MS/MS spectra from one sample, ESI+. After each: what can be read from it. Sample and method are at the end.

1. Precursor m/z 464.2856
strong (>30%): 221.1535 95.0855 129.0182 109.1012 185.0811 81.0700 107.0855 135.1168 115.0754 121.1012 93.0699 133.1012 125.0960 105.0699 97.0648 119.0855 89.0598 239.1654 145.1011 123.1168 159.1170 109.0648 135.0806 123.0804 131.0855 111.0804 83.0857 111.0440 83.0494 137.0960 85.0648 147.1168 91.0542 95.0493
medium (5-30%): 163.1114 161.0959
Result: Ion C22H42NO9+, likely [M+NH4]+ of C22H38O9; structure open. Retention time: 599 s.
Peak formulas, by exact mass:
- m/z 221.1535 C14H21O2+
- m/z 185.0811 C9H13O4+
- m/z 163.1114 C11H15O+
- m/z 161.0959 C11H13O+
- m/z 159.1170 C12H15+
- m/z 147.1168 C11H15+
- m/z 145.1011 C11H13+
- m/z 137.0960 C9H13O+
- m/z 135.1168 C10H15+
- m/z 135.0806 C9H11O+
- m/z 133.1012 C10H13+
- m/z 131.0855 C10H11+
- m/z 129.0182 C5H5O4+
- m/z 125.0960 C8H13O+
- m/z 123.1168 C9H15+
- m/z 123.0804 C8H11O+
- m/z 119.0855 C9H11+
- m/z 115.0754 C6H11O2+
- m/z 111.0804 C7H11O+
- m/z 111.0440 C6H7O2+
- m/z 109.1012 C8H13+
- m/z 109.0648 C7H9O+
- m/z 107.0855 C8H11+
- m/z 105.0699 C8H9+
- m/z 97.0648 C6H9O+
- m/z 95.0855 C7H11+
- m/z 95.0493 C6H7O+
- m/z 93.0699 C7H9+
- m/z 91.0542 C7H7+
- m/z 89.0598 C4H9O2+
- m/z 85.0648 C5H9O+
- m/z 83.0857 C6H11+
- m/z 83.0494 C5H7O+
- m/z 81.0700 C6H9+

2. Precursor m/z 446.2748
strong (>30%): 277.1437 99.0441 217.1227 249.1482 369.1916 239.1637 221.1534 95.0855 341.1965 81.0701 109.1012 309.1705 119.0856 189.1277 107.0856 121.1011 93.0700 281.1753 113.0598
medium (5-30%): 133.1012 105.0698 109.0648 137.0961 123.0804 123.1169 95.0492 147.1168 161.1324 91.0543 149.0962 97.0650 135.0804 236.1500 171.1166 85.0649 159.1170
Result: Best ion formula, uncertain: C22H40NO8+. Retention time: 600 s.
Peak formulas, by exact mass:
- m/z 369.1916 C19H29O7+ loss of C3H11NO
- m/z 341.1965 C18H29O6+
- m/z 281.1753 C16H25O4+
- m/z 239.1637 C14H23O3+
- m/z 236.1500 C10H22NO5+
- m/z 221.1534 C14H21O2+
- m/z 217.1227 C14H17O2+
- m/z 189.1277 C13H17O+
- m/z 171.1166 C13H15+
- m/z 161.1324 C12H17+
- m/z 159.1170 C12H15+
- m/z 149.0962 C10H13O+
- m/z 147.1168 C11H15+
- m/z 137.0961 C9H13O+
- m/z 135.0804 C9H11O+
- m/z 133.1012 C10H13+
- m/z 123.1169 C9H15+
- m/z 123.0804 C8H11O+
- m/z 119.0856 C9H11+
- m/z 113.0598 C6H9O2+
- m/z 109.1012 C8H13+
- m/z 109.0648 C7H9O+
- m/z 107.0856 C8H11+
- m/z 105.0698 C8H9+
- m/z 99.0441 C5H7O2+
- m/z 97.0650 C6H9O+
- m/z 95.0855 C7H11+
- m/z 95.0492 C6H7O+
- m/z 93.0700 C7H9+
- m/z 91.0543 C7H7+
- m/z 85.0649 C5H9O+
- m/z 81.0701 C6H9+

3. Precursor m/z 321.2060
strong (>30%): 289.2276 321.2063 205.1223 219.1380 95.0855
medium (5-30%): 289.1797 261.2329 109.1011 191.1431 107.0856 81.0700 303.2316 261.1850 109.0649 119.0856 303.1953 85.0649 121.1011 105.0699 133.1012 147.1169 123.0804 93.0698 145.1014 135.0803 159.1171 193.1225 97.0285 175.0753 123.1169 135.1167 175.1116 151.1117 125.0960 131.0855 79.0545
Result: The ion is C19H29O4+. Retention time: 602 s.
Peak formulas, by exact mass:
- m/z 321.2063 C19H29O4+ (precursor)
- m/z 303.1953 C19H27O3+ loss of H2O
- m/z 289.1797 C18H25O3+ loss of CH4O
- m/z 261.1850 C17H25O2+ loss of C2H4O2
- m/z 219.1380 C14H19O2+
- m/z 205.1223 C13H17O2+
- m/z 193.1225 C12H17O2+
- m/z 191.1431 C13H19O+
- m/z 175.1116 C12H15O+
- m/z 175.0753 C11H11O2+
- m/z 159.1171 C12H15+
- m/z 151.1117 C10H15O+
- m/z 147.1169 C11H15+
- m/z 145.1014 C11H13+
- m/z 135.1167 C10H15+
- m/z 135.0803 C9H11O+
- m/z 133.1012 C10H13+
- m/z 131.0855 C10H11+
- m/z 125.0960 C8H13O+
- m/z 123.1169 C9H15+
- m/z 123.0804 C8H11O+
- m/z 119.0856 C9H11+
- m/z 109.1011 C8H13+
- m/z 109.0649 C7H9O+
- m/z 107.0856 C8H11+
- m/z 105.0699 C8H9+
- m/z 97.0285 C5H5O2+
- m/z 95.0855 C7H11+
- m/z 93.0698 C7H9+
- m/z 85.0649 C5H9O+
- m/z 81.0700 C6H9+
- m/z 79.0545 C6H7+

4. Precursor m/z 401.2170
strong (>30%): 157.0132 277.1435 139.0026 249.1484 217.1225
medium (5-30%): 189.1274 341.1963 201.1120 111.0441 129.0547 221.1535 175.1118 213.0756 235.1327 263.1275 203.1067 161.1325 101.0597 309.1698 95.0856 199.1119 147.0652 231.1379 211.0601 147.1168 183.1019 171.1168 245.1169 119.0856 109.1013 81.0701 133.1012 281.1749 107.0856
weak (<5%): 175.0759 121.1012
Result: Ion C20H33O8+, likely [M+H]+ of C20H32O8; structure open. Retention time: 602 s.
Peak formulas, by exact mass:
- m/z 341.1963 C18H29O6+ loss of C2H4O2
- m/z 309.1698 C17H25O5+ loss of C3H8O3
- m/z 281.1749 C16H25O4+
- m/z 249.1484 C15H21O3+
- m/z 235.1327 C14H19O3+
- m/z 221.1535 C14H21O2+
- m/z 217.1225 C14H17O2+
- m/z 213.0756 C10H13O5+
- m/z 211.0601 C10H11O5+
- m/z 203.1067 C13H15O2+
- m/z 201.1120 C10H17O4+
- m/z 199.1119 C14H15O+
- m/z 189.1274 C13H17O+
- m/z 183.1019 C10H15O3+
- m/z 175.1118 C12H15O+
- m/z 175.0759 C11H11O2+
- m/z 171.1168 C13H15+
- m/z 161.1325 C12H17+
- m/z 157.0132 C6H5O5+
- m/z 147.1168 C11H15+
- m/z 147.0652 C6H11O4+
- m/z 133.1012 C10H13+
- m/z 129.0547 C6H9O3+
- m/z 119.0856 C9H11+
- m/z 111.0441 C6H7O2+
- m/z 109.1013 C8H13+
- m/z 107.0856 C8H11+
- m/z 101.0597 C5H9O2+
- m/z 95.0856 C7H11+
- m/z 81.0701 C6H9+

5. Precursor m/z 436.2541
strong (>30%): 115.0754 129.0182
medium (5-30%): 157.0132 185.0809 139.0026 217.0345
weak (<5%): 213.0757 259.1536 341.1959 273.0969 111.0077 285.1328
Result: [M+NH4]+ of C20H34O9; a weak lead is CCCCOC(=O)COC(=O)CC(O)(CC(=O)OCCCC)C(=O)OCCCC or something close to it. Likely class: Carboxylic acids and derivatives. Retention time: 603 s.
Peak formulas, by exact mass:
- m/z 217.0345 C8H9O7+
- m/z 185.0809 C9H13O4+
- m/z 157.0132 C6H5O5+
- m/z 129.0182 C5H5O4+
- m/z 115.0754 C6H11O2+

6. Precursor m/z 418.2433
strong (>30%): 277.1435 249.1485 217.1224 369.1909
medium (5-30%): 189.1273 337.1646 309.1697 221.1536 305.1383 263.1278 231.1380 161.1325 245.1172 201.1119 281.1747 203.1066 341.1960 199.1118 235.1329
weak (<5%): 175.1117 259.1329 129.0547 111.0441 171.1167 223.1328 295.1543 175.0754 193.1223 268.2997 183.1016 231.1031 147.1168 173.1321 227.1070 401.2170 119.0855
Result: Ion C20H36NO8+, likely [M+NH4]+ of C20H32O8; structure open. Some main peaks are unassigned, so the spectrum may be mixed. Retention time: 603 s.

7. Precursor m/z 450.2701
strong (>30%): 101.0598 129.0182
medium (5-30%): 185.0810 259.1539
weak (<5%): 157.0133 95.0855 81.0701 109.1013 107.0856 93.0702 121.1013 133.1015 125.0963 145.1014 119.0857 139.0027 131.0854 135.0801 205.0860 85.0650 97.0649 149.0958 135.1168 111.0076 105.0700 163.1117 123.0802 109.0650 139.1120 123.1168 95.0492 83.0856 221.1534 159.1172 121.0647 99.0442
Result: Ion C21H40NO9+, likely [M+NH4]+ of C21H36O9; structure open. Retention time: 605 s.
Peak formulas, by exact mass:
- m/z 259.1539 C13H23O5+
- m/z 185.0810 C9H13O4+
- m/z 129.0182 C5H5O4+
- m/z 101.0598 C5H9O2+

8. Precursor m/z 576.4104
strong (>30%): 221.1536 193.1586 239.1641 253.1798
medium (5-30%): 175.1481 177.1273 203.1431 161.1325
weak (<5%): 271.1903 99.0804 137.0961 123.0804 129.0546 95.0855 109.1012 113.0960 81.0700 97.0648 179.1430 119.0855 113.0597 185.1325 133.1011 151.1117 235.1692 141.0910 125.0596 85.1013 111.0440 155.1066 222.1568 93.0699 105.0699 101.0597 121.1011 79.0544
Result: Ion C30H58NO9+, likely [M+NH4]+ of C30H54O9; structure open. Retention time: 606 s.
Peak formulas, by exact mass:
- m/z 271.1903 C15H27O4+
- m/z 253.1798 C15H25O3+
- m/z 239.1641 C14H23O3+
- m/z 221.1536 C14H21O2+
- m/z 203.1431 C14H19O+
- m/z 193.1586 C13H21O+
- m/z 177.1273 C12H17O+
- m/z 175.1481 C13H19+
- m/z 161.1325 C12H17+
- m/z 99.0804 C6H11O+

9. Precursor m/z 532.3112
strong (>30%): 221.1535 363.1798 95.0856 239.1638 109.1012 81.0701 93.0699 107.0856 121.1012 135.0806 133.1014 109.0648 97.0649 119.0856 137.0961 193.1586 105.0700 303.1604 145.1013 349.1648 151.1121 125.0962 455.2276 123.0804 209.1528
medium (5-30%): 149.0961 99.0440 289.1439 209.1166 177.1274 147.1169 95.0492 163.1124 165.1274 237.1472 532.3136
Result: Best ion formula, uncertain: C26H46NO10+. This scan alone may not settle the call. Retention time: 606 s.
Peak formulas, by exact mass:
- m/z 532.3136 C26H46NO10+ (precursor)
- m/z 455.2276 C23H35O9+ loss of C3H11NO
- m/z 289.1439 C17H21O4+
- m/z 239.1638 C14H23O3+
- m/z 221.1535 C14H21O2+
- m/z 209.1528 C13H21O2+
- m/z 209.1166 C12H17O3+
- m/z 193.1586 C13H21O+
- m/z 177.1274 C12H17O+
- m/z 165.1274 C11H17O+
- m/z 163.1124 C11H15O+
- m/z 151.1121 C10H15O+
- m/z 149.0961 C10H13O+
- m/z 147.1169 C11H15+
- m/z 145.1013 C11H13+
- m/z 137.0961 C9H13O+
- m/z 135.0806 C9H11O+
- m/z 133.1014 C10H13+
- m/z 125.0962 C8H13O+
- m/z 123.0804 C8H11O+
- m/z 119.0856 C9H11+
- m/z 109.1012 C8H13+
- m/z 109.0648 C7H9O+
- m/z 107.0856 C8H11+
- m/z 105.0700 C8H9+
- m/z 99.0440 C5H7O2+
- m/z 97.0649 C6H9O+
- m/z 95.0856 C7H11+
- m/z 95.0492 C6H7O+
- m/z 93.0699 C7H9+
- m/z 81.0701 C6H9+

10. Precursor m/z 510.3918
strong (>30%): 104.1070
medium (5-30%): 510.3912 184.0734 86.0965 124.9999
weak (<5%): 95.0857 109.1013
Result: Likely the lipid LPC O-18:0 (C26H56NO6P, [M+H]+). Retention time: 607 s.
Peak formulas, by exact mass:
- m/z 510.3912 C26H57NO6P+ (precursor)
- m/z 184.0734 C5H15NO4P+
- m/z 124.9999 C2H6O4P+
- m/z 104.1070 C5H14NO+
- m/z 86.0965 C5H12N+

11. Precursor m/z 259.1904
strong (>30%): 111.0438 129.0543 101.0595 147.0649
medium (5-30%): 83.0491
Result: [M+H]+ of C14H26O4; probably Mono(2-ethylhexyl) adipate, CCCCC(CC)COC(=O)CCCCC(=O)O or a near isomer. Likely class: Fatty Acyls. Retention time: 609 s.
Structure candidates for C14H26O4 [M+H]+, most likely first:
- 0.20 Mono(2-ethylhexyl) adipate, CCCCC(CC)COC(=O)CCCCC(=O)O
- 0.04 Diisobutyl adipate, CC(C)COC(=O)CCCCC(=O)OCC(C)C
- 0.76 none of these
Peak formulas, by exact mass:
- m/z 147.0649 C6H11O4+
- m/z 129.0543 C6H9O3+
- m/z 111.0438 C6H7O2+
- m/z 101.0595 C5H9O2+
- m/z 83.0491 C5H7O+

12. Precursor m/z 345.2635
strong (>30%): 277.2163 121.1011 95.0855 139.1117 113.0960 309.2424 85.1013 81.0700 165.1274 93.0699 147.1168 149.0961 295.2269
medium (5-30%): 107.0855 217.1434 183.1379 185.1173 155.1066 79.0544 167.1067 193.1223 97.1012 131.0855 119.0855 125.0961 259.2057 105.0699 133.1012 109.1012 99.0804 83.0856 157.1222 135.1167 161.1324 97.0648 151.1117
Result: Tentatively the lipid FA 18:1;O3 methyl ester (C19H36O5, [M+H]+). Retention time: 609 s.
Peak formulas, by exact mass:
- m/z 309.2424 C19H33O3+ loss of 2 H2O
- m/z 295.2269 C18H31O3+ loss of CH6O2
- m/z 277.2163 C18H29O2+ loss of CH8O3
- m/z 259.2057 C18H27O+ loss of CH10O4
- m/z 217.1434 C11H21O4+
- m/z 185.1173 C10H17O3+
- m/z 183.1379 C11H19O2+
- m/z 167.1067 C10H15O2+
- m/z 165.1274 C11H17O+
- m/z 161.1324 C12H17+
- m/z 157.1222 C9H17O2+
- m/z 155.1066 C9H15O2+
- m/z 151.1117 C10H15O+
- m/z 149.0961 C10H13O+
- m/z 147.1168 C11H15+
- m/z 139.1117 C9H15O+
- m/z 135.1167 C10H15+
- m/z 133.1012 C10H13+
- m/z 131.0855 C10H11+
- m/z 125.0961 C8H13O+
- m/z 119.0855 C9H11+
- m/z 113.0960 C7H13O+
- m/z 109.1012 C8H13+
- m/z 107.0855 C8H11+
- m/z 105.0699 C8H9+
- m/z 99.0804 C6H11O+
- m/z 97.1012 C7H13+
- m/z 97.0648 C6H9O+
- m/z 95.0855 C7H11+
- m/z 93.0699 C7H9+
- m/z 85.1013 C6H13+
- m/z 83.0856 C6H11+
- m/z 81.0700 C6H9+
- m/z 79.0544 C6H7+

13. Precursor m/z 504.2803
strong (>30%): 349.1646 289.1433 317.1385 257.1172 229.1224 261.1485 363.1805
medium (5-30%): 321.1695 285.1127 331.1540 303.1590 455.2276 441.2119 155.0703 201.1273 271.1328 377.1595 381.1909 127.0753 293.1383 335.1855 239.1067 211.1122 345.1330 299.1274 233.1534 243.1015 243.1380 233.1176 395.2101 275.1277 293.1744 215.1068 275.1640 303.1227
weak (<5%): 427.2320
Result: The ion is C24H42NO10+. This scan alone may not settle the call. Some main peaks are unassigned, so the spectrum may be mixed. Retention time: 610 s.

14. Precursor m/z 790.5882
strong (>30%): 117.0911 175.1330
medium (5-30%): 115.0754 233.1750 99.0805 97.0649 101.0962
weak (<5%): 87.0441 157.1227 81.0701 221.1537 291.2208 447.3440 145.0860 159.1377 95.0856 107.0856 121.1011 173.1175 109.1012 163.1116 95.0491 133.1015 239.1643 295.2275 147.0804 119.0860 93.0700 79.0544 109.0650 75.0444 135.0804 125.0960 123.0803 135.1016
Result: Likely CC(O)COC(C)COC(C)COC(C)COC(C)COC(C)COC(C)COC(C)COC(C)COC(C)COC(C)COC(C)COC(C)CO (C39H80O14, [M+NH4]+). Likely class: Organooxygen compounds. Retention time: 612 s.
Structure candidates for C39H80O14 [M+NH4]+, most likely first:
- 0.75 CC(O)COC(C)COC(C)COC(C)COC(C)COC(C)COC(C)COC(C)COC(C)COC(C)COC(C)COC(C)COC(C)CO
- 0.25 none of these
Peak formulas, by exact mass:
- m/z 233.1750 C12H25O4+
- m/z 175.1330 C9H19O3+
- m/z 117.0911 C6H13O2+
- m/z 115.0754 C6H11O2+
- m/z 101.0962 C6H13O+
- m/z 99.0805 C6H11O+
- m/z 97.0649 C6H9O+
- m/z 87.0441 C4H7O2+

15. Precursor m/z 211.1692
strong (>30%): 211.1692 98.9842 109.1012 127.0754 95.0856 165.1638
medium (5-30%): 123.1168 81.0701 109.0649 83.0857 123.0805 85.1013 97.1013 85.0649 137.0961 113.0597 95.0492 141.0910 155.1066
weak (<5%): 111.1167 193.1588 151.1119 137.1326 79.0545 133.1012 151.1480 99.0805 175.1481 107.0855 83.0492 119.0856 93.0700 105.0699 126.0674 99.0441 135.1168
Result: Ion C13H23O2+, likely [M+H]+ of C13H22O2; structure open. Retention time: 616 s.
Peak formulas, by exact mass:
- m/z 211.1692 C13H23O2+ (precursor)
- m/z 193.1588 C13H21O+ loss of H2O
- m/z 175.1481 C13H19+ loss of 2 H2O
- m/z 165.1638 C12H21+ loss of CH2O2
- m/z 155.1066 C9H15O2+ loss of C4H8
- m/z 151.1480 C11H19+ loss of C2H4O2
- m/z 151.1119 C10H15O+ loss of C3H8O
- m/z 141.0910 C8H13O2+ loss of C5H10
- m/z 137.1326 C10H17+ loss of C3H6O2
- m/z 137.0961 C9H13O+ loss of C4H10O
- m/z 135.1168 C10H15+ loss of C3H8O2
- m/z 133.1012 C10H13+ loss of C3H10O2
- m/z 127.0754 C7H11O2+ loss of C6H12
- m/z 123.1168 C9H15+ loss of C4H8O2
- m/z 123.0805 C8H11O+ loss of C5H12O
- m/z 113.0597 C6H9O2+ loss of C7H14
- m/z 111.1167 C8H15+
- m/z 109.1012 C8H13+
- m/z 109.0649 C7H9O+
- m/z 107.0855 C8H11+
- m/z 105.0699 C8H9+
- m/z 99.0805 C6H11O+
- m/z 99.0441 C5H7O2+
- m/z 97.1013 C7H13+
- m/z 95.0856 C7H11+
- m/z 95.0492 C6H7O+
- m/z 93.0700 C7H9+
- m/z 85.1013 C6H13+
- m/z 85.0649 C5H9O+
- m/z 83.0857 C6H11+
- m/z 83.0492 C5H7O+
- m/z 81.0701 C6H9+
- m/z 79.0545 C6H7+

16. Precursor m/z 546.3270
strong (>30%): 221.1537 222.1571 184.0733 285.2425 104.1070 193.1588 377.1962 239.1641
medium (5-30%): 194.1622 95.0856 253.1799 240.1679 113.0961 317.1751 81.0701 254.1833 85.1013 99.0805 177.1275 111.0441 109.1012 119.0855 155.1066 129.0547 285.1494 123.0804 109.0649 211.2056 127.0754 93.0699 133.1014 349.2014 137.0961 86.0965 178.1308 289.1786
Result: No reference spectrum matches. No confident formula. Low-mass fragments fit 155.1066 C9H15O2+, 137.0961 C9H13O+, 133.1014 C10H13+, 129.0547 C6H9O3+, 127.0754 C7H11O2+, 123.0804 C8H11O+, 119.0855 C9H11+, 113.0961 C7H13O+, 111.0441 C6H7O2+, 109.1012 C8H13+, 109.0649 C7H9O+, 104.1070 C5H14NO+, 99.0805 C6H11O+, 95.0856 C7H11+, 93.0699 C7H9+, 86.0965 C5H12N+, 85.1013 C6H13+, 81.0701 C6H9+. Commonly read as 104.1070 (choline), though other structures fit. Retention time: 617 s.

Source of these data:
Source given for the study: environmental samples
Mass spectrometer: Q Exactive
Study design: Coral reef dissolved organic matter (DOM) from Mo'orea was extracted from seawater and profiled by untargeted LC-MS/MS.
Method: Q Exactive LC-MS/MS, PPL extract
Setting: coral reef, Mo'orea
Material: seawater DOM (PPL extract)
Title: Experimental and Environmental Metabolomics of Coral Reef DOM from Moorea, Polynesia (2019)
